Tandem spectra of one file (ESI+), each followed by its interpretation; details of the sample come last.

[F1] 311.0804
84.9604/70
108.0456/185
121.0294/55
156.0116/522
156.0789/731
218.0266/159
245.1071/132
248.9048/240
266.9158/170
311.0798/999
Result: Tentatively Sulfadimethoxine, COc1cc(NS(=O)(=O)c2ccc(N)cc2)nc(OC)n1 (C12H14N4O4S, [M+H]+). Class: Benzene and substituted derivatives. (p = 0.55). tR 2.4 min.
Possible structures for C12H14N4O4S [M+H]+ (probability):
Sulfadimethoxine, COc1cc(NS(=O)(=O)c2ccc(N)cc2)nc(OC)n1 (0.55)
sulphamoprine, COc1cc(OC)nc(NS(=O)(=O)c2ccc(N)cc2)n1 (0.26)
Sulfadoxine, COc1ncnc(NS(=O)(=O)c2ccc(N)cc2)c1OC (0.09)
none of these (0.10)
Peaks:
311.0798: precursor
218.0266: C11H8NO2S+ (loss of CH7N3O2)
156.0116: C6H6NO2S+ (loss of C6H9N3O2)
121.0294: C7H5O2+ (loss of C5H10N4O2S)

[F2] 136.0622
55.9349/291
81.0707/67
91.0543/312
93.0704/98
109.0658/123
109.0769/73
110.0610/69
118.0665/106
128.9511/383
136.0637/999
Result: Tentative composition C5H6N5+. tR 2.3 min.

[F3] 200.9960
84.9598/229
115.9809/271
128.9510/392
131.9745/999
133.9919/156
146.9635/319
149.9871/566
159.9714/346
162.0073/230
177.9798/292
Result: Likely inorganic or metal-containing ion. (p = 0.80). tR 2.6 min.

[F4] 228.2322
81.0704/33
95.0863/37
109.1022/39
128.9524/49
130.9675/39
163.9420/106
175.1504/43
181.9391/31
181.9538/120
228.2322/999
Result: Likely inorganic or metal-containing ion. A better scan would help confirm this. (p = 0.78). tR 2.7 min.

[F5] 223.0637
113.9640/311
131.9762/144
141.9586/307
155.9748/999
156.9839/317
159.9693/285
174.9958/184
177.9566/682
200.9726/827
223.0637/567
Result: Likely inorganic or metal-containing ion. (p = 0.80). tR 2.8 min.

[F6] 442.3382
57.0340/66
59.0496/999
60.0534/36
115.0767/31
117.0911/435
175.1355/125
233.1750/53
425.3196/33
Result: Likely PPG (7), CC(O)COC(C)COC(C)COC(C)COC(C)COC(C)COC(C)CO (C21H44O8, [M+NH4]+). Class: Organooxygen compounds. (p = 0.86). tR 2.5 min.
Possible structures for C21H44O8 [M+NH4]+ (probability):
PPG (7), CC(O)COC(C)COC(C)COC(C)COC(C)COC(C)COC(C)CO (0.86)
CC(O)COCC(C)OCC(C)OCC(C)OCC(C)OCC(C)OCC(C)O (0.03)
none of these (0.11)
Peaks:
233.1750: C12H25O4+
175.1355: C12H17N+•
117.0911: C6H13O2+
59.0496: C3H7O+
57.0340: C3H5O+

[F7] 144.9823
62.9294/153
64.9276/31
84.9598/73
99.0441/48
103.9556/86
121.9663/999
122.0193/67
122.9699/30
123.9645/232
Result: Likely inorganic or metal-containing ion. (p = 0.80). tR 2.5 min.

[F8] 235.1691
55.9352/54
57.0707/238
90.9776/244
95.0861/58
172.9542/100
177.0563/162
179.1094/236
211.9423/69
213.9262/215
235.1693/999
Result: Tentative composition C15H23O2+. tR 2.5 min.

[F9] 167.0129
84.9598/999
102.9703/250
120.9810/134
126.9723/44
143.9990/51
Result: Likely inorganic or metal-containing ion. (p = 0.80). tR 2.4 min.

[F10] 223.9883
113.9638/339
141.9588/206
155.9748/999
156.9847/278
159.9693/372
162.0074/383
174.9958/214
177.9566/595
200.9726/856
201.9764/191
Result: Likely inorganic or metal-containing ion. (p = 0.80). tR 2.5 min.

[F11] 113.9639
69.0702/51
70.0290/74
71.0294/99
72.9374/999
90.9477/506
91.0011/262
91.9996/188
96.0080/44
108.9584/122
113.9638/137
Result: Probably not a sample metabolite as such: iron adduct ion, FeC2H4NO+. (p = 0.97). tR 2.6 min.

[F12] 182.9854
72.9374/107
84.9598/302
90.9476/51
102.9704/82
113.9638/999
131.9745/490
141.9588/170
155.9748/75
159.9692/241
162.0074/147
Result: Likely inorganic or metal-containing ion. (p = 0.80). tR 2.4 min.

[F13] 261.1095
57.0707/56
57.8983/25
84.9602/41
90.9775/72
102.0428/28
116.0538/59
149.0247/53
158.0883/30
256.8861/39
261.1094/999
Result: Ion formula C13H18NaO4+; adduct and structure open. This ion alone may not settle the call. tR 2.6 min.

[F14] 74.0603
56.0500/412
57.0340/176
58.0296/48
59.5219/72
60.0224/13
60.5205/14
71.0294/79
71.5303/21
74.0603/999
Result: Likely formula C3H7NO ([M+H]+, ion C3H8NO+). (p = 0.93). tR 2.6 min.
Possible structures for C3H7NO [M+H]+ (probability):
Aminoacetone, CC(=O)CN (0.42)
Acetone oxime, CC(C)=NO (0.06)
N-Methylacetamide, CNC(C)=O (0.03)
3-Aminopropanal, NCCC=O (0.03)
none of these (0.46)
Peaks:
74.0603: precursor
58.0296: C2H4NO+ (loss of CH4)
57.0340: C3H5O+ (loss of NH3)
56.0500: C3H6N+ (loss of H2O)

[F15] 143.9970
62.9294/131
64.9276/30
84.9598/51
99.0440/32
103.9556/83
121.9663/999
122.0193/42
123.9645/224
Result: Likely inorganic or metal-containing ion. (p = 0.80). tR 2.6 min.

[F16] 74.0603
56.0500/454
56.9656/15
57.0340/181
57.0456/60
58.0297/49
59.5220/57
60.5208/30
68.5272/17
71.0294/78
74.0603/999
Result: Likely formula C3H7NO ([M+H]+, ion C3H8NO+). (p = 0.98). tR 2.3 min.
Possible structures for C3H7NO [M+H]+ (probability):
Aminoacetone, CC(=O)CN (0.39)
Propanamide, CCC(N)=O (0.04)
3-Aminopropanal, NCCC=O (0.03)
none of these (0.54)
Peaks:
74.0603: precursor
58.0297: C2H4NO+ (loss of CH4)
57.0340: C3H5O+ (loss of NH3)
56.0500: C3H6N+ (loss of H2O)

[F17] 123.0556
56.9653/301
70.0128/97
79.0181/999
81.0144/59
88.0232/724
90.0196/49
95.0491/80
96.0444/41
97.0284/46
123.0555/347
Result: Likely formula C6H6N2O ([M+H]+, ion C6H7N2O+). tR 2.8 min.

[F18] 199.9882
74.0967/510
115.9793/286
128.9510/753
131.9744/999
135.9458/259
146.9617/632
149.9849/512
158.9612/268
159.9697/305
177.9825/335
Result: Likely inorganic or metal-containing ion. (p = 0.80). tR 2.4 min.

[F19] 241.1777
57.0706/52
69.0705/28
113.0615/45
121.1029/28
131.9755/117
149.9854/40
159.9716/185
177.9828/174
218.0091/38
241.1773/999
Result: By mass alone: 57.0706 C4H9+. tR 2.4 min.

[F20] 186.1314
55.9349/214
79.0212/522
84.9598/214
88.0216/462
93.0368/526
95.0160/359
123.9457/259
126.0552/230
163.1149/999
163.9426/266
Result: Tentative composition C10H20NS+. Much of the strong signal is not assigned to this ion. tR 2.5 min.

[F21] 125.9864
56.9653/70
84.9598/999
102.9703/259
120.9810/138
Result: Probably not a sample metabolite as such: calcium adduct ion, CaC3H4NO2+. (p = 0.65). tR 2.3 min.

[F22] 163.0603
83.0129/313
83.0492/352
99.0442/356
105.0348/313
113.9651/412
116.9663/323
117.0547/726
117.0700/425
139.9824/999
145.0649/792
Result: Ion formula C6H11O5+; adduct and structure open. Much of the strong signal is not assigned to this ion. tR 2.6 min.

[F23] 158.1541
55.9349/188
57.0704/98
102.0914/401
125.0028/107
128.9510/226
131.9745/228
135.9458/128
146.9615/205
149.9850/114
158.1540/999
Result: Likely formula C9H19NO ([M+H]+, ion C9H20NO+). tR 2.8 min.

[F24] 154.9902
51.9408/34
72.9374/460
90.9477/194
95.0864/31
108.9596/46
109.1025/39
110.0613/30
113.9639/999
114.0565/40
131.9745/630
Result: Likely inorganic or metal-containing ion. (p = 0.80). tR 2.5 min.

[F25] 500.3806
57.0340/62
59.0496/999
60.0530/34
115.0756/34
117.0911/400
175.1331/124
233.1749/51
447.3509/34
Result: Likely PPG (8), CC(O)COC(C)COC(C)COC(C)COC(C)COC(C)COC(C)COC(C)CO (C24H50O9, [M+NH4]+). Class: Organooxygen compounds. (p = 0.72). tR 2.6 min.
Possible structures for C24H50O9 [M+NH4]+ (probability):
PPG (8), CC(O)COC(C)COC(C)COC(C)COC(C)COC(C)COC(C)COC(C)CO (0.72)
CC(O)COC(C)COC(C)COC(C)COCC(C)OCC(C)OCC(C)OCC(C)O (0.06)
none of these (0.22)
Peaks:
233.1749: C12H25O4+
175.1331: C9H19O3+
117.0911: C6H13O2+
59.0496: C3H7O+
57.0340: C3H5O+

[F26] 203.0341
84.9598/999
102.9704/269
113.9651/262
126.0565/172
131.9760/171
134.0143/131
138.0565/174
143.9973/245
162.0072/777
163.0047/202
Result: Probably not a sample metabolite as such: calcium adduct ion, CaC6H10N3ONa+. (p = 0.66). tR 2.5 min.

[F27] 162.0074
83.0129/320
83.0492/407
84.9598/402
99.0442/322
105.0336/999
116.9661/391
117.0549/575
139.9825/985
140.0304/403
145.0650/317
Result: Likely inorganic or metal-containing ion. A better scan would help confirm this. (p = 0.78). tR 2.6 min.

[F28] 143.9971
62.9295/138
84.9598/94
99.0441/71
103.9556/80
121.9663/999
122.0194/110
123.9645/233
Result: Likely inorganic or metal-containing ion. (p = 0.80). tR 2.3 min.

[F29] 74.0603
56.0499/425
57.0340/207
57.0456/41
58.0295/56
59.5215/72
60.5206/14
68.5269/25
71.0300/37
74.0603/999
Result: Likely formula C3H7NO ([M+H]+, ion C3H8NO+). (p = 0.97). tR 2.5 min.
Possible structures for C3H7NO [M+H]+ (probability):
Aminoacetone, CC(=O)CN (0.38)
Propanamide, CCC(N)=O (0.04)
3-Aminopropanal, NCCC=O (0.03)
none of these (0.55)
Peaks:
74.0603: precursor
58.0295: C2H4NO+ (loss of CH4)
57.0340: C3H5O+ (loss of NH3)
56.0499: C3H6N+ (loss of H2O)

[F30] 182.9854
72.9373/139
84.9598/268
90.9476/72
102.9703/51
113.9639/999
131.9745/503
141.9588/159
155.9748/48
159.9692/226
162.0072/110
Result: Likely inorganic or metal-containing ion. (p = 0.80). tR 2.8 min.

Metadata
Mass spectrometer: Q-Exactive
Run type: blank
Method: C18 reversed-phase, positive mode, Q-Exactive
Title: Mouse Blood Metabolites
